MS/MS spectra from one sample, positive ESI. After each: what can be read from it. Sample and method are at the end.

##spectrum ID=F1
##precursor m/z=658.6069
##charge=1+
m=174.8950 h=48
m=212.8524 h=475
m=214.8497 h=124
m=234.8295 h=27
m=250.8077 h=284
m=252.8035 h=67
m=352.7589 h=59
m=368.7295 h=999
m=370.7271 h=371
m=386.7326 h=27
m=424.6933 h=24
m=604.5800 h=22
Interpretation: Reads as inorganic or metal-containing ion. Confidence 0.80. Retention time: 122 s.

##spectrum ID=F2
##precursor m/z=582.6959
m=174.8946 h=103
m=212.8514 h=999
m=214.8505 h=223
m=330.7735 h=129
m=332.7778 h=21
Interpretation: Reads as inorganic or metal-containing ion. Confidence 0.80. Retention time: 134 s.

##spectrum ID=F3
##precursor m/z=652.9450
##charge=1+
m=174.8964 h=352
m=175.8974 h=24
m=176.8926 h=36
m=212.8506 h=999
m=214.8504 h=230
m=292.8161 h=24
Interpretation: Reads as inorganic or metal-containing ion. Confidence 0.80. Retention time: 140 s.

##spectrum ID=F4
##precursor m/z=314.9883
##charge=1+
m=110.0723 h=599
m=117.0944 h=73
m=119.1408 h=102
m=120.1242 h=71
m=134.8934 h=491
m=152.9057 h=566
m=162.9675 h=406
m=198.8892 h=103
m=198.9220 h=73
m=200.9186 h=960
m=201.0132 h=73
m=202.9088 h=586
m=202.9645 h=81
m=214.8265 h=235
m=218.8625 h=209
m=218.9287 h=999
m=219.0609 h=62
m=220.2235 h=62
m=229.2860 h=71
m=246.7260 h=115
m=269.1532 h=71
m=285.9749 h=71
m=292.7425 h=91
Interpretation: Reads as inorganic or metal-containing ion. Confidence 0.65. Retention time: 148 s.

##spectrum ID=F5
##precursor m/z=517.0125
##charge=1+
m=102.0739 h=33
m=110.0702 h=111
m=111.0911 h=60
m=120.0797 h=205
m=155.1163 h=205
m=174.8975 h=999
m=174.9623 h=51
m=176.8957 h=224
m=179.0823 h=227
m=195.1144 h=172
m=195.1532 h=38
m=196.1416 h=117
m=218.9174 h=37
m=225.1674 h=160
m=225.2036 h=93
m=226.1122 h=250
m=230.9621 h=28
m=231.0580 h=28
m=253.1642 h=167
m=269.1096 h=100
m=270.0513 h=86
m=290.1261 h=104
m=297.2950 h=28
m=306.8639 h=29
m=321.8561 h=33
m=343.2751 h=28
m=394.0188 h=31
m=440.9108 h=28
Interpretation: Reads as inorganic or metal-containing ion. A better scan would help confirm this. Confidence 0.55. Retention time: 152 s.

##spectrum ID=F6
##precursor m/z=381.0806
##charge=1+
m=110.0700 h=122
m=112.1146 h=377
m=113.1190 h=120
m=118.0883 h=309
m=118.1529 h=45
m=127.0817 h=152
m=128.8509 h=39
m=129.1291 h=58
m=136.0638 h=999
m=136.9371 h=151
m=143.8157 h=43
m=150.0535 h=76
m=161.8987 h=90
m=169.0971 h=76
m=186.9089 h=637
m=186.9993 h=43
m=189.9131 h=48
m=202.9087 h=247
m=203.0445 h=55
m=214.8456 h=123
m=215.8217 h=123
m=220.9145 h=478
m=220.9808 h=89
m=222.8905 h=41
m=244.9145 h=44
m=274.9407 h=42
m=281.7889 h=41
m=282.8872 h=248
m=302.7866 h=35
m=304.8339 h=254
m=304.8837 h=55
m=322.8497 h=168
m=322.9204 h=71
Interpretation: Reads as inorganic or metal-containing ion. Confidence 0.65. Retention time: 182 s.

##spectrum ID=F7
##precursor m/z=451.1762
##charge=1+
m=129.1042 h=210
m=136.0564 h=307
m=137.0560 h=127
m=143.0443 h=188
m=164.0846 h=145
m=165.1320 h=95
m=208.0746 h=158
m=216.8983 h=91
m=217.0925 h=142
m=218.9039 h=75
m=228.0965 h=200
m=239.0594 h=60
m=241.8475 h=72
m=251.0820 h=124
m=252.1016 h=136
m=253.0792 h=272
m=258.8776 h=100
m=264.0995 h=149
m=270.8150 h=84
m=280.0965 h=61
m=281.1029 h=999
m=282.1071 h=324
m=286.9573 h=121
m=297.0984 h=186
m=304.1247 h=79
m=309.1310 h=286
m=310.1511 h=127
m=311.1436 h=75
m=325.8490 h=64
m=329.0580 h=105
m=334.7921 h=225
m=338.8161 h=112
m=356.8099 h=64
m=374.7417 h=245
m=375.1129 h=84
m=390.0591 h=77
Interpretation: Ion formula probably C19H27N6O5S+. Confidence 0.57. Retention time: 261 s.
Ranked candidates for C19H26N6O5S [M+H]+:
CCOc1ccc(S(=O)(=O)NCCN)cc1-c1nn2c(C(O)CC)nc(C)c2c(=O)[nH]1 (in silico) 0.05
CCOc1ccc(S(=O)(=O)NCCN)cc1-c1nc2c(CC(C)O)nn(C)c2c(=O)[nH]1 0.05
CCOc1ccc(S(=O)(=O)NCCN)cc1-c1nn2c(CC(C)O)nc(C)c2c(=O)[nH]1 (in silico) 0.03
CCCc1nc(CO)c2c(=O)[nH]c(-c3cc(S(=O)(=O)NCCN)ccc3OCC)nn12 (in silico) 0.03
not listed 0.84
Assigned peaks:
m/z 137.0560 C3H9N2O4+
m/z 217.0925 C13H15NS+•
m/z 228.0965 C7H12N6O3+•
m/z 264.0995 C12H14N3O4+ (loss of C7H13N3OS)
m/z 280.0965 C9H18N3O5S+ (loss of C10H9N3)
m/z 281.1029 C7H17N6O4S+ (loss of C12H10O)
m/z 304.1247 C14H18N5OS+ (loss of C5H9NO4)
m/z 309.1310 C12H17N6O4+ (loss of C7H10OS)
m/z 311.1436 C15H23N2O3S+ (loss of C4H4N4O2)
m/z 375.1129 C17H19N4O4S+ (loss of C2H8N2O)

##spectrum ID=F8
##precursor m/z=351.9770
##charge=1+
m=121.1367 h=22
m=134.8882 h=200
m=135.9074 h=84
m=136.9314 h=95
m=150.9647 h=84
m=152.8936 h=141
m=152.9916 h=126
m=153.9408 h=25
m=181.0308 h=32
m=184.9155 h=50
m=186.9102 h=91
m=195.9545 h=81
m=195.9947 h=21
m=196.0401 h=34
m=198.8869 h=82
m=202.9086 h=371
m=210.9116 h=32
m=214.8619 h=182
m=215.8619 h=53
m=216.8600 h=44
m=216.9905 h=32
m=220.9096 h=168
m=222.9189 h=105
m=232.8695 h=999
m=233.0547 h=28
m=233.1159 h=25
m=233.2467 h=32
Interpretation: Reads as inorganic or metal-containing ion. Confidence 0.65. Retention time: 300 s.

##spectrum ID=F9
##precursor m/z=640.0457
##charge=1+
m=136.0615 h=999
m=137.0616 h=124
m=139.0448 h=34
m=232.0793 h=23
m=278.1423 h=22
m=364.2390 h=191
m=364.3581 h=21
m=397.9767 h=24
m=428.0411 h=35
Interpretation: Tentatively Nc1ncnc2c1ncn2C1OC(COP(=O)(O)OP(=O)(O)OCC(O)C(O)C(O)C=O)C(O)C1OP(=O)(O)O or a related isomer (C15H24N5O17P3, [M+H]+). Class: Purine nucleotides. Confidence 0.52. Retention time: 454 s.
Ranked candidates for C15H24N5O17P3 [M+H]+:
Nc1ncnc2c1ncn2C1OC(COP(=O)(O)OP(=O)(O)OCC(O)C(O)C(O)C=O)C(O)C1OP(=O)(O)O 0.07
Nc1ncnc2c1ncn2C1OC(COP(=O)(O)OP(=O)(O)OCC2OC(O)C(O)C2O)C(O)C1OP(=O)(O)O 0.05
ADP-ribose 2'-phosphate, Nc1ncnc2c1ncn2C1OC(COP(=O)(O)OP(=O)(O)OC2OC(CO)C(O)C2O)C(O)C1OP(=O)(O)O 0.03
not listed 0.85

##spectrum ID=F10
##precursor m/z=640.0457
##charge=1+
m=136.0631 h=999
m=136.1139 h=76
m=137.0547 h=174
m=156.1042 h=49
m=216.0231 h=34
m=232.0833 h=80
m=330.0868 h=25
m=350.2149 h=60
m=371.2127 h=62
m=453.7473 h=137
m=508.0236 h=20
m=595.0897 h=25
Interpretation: Ion formula probably C15H25N5O17P3+. Confidence 0.68. Retention time: 569 s.
Ranked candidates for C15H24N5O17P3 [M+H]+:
ADP-ribose 1''-phosphate, Nc1ncnc2c1ncn2C1OC(COP(=O)(O)OP(=O)(O)OCC2OC(OP(=O)(O)O)C(O)C2O)C(O)C1O 0.17
ADP-ribose 2'-phosphate, Nc1ncnc2c1ncn2C1OC(COP(=O)(O)OP(=O)(O)OC2OC(CO)C(O)C2O)C(O)C1OP(=O)(O)O 0.05
Nc1ncnc2c1ncn2C1OC(COP(=O)(O)OP(=O)(O)OCC2OC(O)C(O)C2O)C(O)C1OP(=O)(O)O 0.04
Nc1ncnc2c1ncn2C1OC(COP(=O)(OCC(O)C(O)C(C=O)OP(=O)(O)O)OP(=O)(O)O)C(O)C1O 0.03
not listed 0.71

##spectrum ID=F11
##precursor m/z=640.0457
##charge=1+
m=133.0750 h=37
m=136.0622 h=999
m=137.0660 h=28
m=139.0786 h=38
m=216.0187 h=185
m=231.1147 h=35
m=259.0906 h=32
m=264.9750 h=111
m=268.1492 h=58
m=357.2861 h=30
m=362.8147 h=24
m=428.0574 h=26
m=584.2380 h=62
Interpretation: Ion formula probably C15H25N5O17P3+. Confidence 0.68. Retention time: 844 s.
Ranked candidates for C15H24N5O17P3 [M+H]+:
ADP-ribose 1''-phosphate, Nc1ncnc2c1ncn2C1OC(COP(=O)(O)OP(=O)(O)OCC2OC(OP(=O)(O)O)C(O)C2O)C(O)C1O 0.14
ADP-ribose 2'-phosphate, Nc1ncnc2c1ncn2C1OC(COP(=O)(O)OP(=O)(O)OC2OC(CO)C(O)C2O)C(O)C1OP(=O)(O)O 0.05
Nc1ncnc2c1ncn2C1OC(COP(=O)(O)OP(=O)(O)OCC2OC(O)C(O)C2O)C(O)C1OP(=O)(O)O 0.04
Nc1ncnc2c1ncn2C1(C2OC(CO)C(O)C2O)OC(COP(=O)(O)OP(=O)(O)OP(=O)(O)O)C(O)C1O 0.04
not listed 0.73
Assigned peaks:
m/z 136.0622 C5H6N5+

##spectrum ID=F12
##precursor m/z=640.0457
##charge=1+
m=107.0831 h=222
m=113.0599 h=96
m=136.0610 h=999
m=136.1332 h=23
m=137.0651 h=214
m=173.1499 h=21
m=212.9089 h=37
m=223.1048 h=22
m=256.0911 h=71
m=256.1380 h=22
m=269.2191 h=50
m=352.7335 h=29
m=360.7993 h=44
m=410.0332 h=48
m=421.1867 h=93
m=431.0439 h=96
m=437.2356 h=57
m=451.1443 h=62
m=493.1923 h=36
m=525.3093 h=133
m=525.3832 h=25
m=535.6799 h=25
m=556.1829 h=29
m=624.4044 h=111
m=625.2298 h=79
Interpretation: Ion formula probably C15H25N5O17P3+. Confidence 0.82. Retention time: 874 s.
Ranked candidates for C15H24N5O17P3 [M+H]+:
ADP-ribose 1''-phosphate, Nc1ncnc2c1ncn2C1OC(COP(=O)(O)OP(=O)(O)OCC2OC(OP(=O)(O)O)C(O)C2O)C(O)C1O 0.13
ADP-ribose 2'-phosphate, Nc1ncnc2c1ncn2C1OC(COP(=O)(O)OP(=O)(O)OC2OC(CO)C(O)C2O)C(O)C1OP(=O)(O)O 0.06
Nc1ncnc2c1ncn2C1OC(COP(=O)(O)OP(=O)(O)OCC2OC(O)C(O)C2O)C(O)C1OP(=O)(O)O 0.04
not listed 0.77
Assigned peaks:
m/z 113.0599 C6H9O2+
m/z 136.0610 C4H10NO4+

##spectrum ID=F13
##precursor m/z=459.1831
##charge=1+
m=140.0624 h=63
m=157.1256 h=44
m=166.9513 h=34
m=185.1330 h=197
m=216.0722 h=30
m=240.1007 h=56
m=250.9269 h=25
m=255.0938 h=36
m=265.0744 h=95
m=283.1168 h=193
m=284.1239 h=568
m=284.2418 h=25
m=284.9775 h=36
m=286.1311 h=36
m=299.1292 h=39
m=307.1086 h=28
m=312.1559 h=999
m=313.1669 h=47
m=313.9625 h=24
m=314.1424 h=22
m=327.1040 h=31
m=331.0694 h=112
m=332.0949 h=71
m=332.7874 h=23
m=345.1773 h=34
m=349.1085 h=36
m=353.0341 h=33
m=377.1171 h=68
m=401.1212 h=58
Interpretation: Ion formula probably C21H27N6O4S+. Confidence 0.64. Retention time: 883 s.
Ranked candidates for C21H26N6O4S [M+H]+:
CCCc1nc(C)c2c(=O)[nH]c(-c3cc(S(=O)(=O)N4C=CNCC4)ccc3OCC)nn12 (in silico) 0.21
not listed 0.79
Assigned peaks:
m/z 185.1330 C14H17+

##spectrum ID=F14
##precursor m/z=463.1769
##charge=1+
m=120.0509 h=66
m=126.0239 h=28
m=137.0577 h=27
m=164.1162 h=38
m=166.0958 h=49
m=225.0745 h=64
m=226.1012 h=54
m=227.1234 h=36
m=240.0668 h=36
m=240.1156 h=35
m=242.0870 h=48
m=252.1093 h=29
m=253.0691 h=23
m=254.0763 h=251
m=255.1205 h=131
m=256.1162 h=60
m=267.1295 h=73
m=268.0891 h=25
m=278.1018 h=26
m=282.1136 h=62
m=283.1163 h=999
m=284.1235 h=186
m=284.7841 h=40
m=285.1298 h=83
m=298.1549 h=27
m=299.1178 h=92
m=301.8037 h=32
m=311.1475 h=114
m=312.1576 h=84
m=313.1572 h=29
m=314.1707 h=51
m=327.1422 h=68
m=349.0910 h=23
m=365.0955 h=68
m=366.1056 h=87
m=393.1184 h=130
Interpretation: Ion formula probably C20H27N6O5S+. A better scan would help confirm this. Confidence 0.69. Retention time: 1239 s.
Assigned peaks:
m/z 226.1012 C10H16N3OS+
m/z 254.0763 C14H12N3S+
m/z 256.1162 C16H18NS+
m/z 284.1235 C16H18N3S+ (loss of C4H9N3O5)
m/z 299.1178 C12H19N4O3S+ (loss of C8H8N2O2)
m/z 311.1475 C12H19N6O4+ (loss of C8H8OS)
m/z 327.1422 C12H19N6O5+ (loss of C8H8S)

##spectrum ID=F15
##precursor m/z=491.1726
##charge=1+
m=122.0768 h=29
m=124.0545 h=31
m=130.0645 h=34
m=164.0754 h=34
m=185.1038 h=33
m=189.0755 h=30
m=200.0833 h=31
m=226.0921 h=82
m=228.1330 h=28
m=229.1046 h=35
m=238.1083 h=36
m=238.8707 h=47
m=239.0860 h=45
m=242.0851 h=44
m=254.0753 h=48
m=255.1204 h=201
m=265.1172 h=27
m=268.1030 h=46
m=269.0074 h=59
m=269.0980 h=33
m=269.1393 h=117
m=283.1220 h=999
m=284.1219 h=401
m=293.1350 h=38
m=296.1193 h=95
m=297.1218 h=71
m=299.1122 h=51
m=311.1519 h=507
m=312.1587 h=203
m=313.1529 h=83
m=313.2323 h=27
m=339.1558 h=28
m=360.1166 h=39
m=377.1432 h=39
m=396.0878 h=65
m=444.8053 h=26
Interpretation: C21H27N6O6S+; most likely C21H26N6O6S as [M+H]+. No structure assigned. A better scan would help confirm this. Confidence 0.72. Retention time: 1337 s.
Assigned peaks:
m/z 242.0851 C11H16NO3S+
m/z 254.0753 C14H12N3S+
m/z 284.1219 C16H18N3S+
m/z 311.1519 C17H19N4O2+ (loss of C4H8N2O4S)

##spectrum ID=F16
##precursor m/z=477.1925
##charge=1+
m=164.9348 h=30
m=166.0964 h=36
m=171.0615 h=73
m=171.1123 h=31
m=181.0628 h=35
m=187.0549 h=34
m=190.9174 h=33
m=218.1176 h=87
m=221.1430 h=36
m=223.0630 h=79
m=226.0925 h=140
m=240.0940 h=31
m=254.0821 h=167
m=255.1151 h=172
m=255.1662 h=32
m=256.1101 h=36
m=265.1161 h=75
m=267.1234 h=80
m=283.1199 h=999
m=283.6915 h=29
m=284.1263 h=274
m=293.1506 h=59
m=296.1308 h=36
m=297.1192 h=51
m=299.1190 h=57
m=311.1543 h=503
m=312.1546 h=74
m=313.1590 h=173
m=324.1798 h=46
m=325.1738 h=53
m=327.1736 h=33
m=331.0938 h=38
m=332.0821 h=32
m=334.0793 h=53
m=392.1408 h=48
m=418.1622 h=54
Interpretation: C21H29N6O5S+; most likely C21H28N6O5S as [M+H]+. No structure assigned. Confidence 0.74. Retention time: 1430 s.
Ranked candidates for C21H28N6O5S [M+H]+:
CCCc1nc(C)c2c(=O)[nH]c(-c3cc(S(=O)(=O)NCCNC(C)=O)ccc3OCC)nn12 (in silico) 0.11
not listed 0.89
Assigned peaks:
m/z 218.1176 C13H16NO2+
m/z 267.1234 C14H19O5+
m/z 293.1506 C15H21N2O4+ (loss of C6H8N4OS)
m/z 311.1543 C14H23N4O2S+ (loss of C7H6N2O3)
m/z 312.1546 C18H22N3S+ (loss of C3H7N3O5)
m/z 313.1590 C15H25N2O3S+ (loss of C6H4N4O2)
m/z 392.1408 C17H22N5O4S+ (loss of C4H7NO)

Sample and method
Listed for the study as a whole: mouse, rat, dog, Homo sapiens
Mass spectrometer: 6530 QTOF
Material: liver microsomes
Time: 4 hours
Data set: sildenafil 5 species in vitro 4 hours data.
Keywords: sildeanfil, meatoblism, 5 speicis
MassIVE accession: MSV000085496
